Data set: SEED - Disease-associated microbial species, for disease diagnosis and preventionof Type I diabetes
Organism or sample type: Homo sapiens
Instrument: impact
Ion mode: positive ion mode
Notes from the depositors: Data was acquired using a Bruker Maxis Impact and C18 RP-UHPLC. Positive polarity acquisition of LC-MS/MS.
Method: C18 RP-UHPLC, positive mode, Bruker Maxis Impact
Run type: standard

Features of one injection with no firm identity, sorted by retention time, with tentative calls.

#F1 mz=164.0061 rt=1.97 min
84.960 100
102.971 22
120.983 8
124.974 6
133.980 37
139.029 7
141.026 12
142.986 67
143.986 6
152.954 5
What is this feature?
Reads as inorganic or metal-containing ion. (p = 0.80)

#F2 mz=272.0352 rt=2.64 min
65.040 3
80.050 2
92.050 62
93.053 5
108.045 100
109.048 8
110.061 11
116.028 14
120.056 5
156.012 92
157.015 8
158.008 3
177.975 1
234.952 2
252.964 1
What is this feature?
Tentatively sulfamethizole, Cc1nnc(NS(=O)(=O)c2ccc(N)cc2)s1 (C9H10N4O2S2, [M+H]+). What was isolated is the M+1 isotope of that ion. (p = 0.55)

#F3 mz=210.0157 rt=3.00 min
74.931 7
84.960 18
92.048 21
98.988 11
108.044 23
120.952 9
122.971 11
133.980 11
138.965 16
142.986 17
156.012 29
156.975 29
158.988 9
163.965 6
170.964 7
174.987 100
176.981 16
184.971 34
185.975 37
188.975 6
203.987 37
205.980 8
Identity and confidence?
Reads as inorganic or metal-containing ion. (p = 0.80)

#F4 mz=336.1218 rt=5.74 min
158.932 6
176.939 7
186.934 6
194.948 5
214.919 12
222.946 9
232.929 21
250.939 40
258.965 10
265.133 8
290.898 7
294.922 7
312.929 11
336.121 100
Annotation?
Ion formula probably C18H19NNaO4+. A better scan would help confirm this.
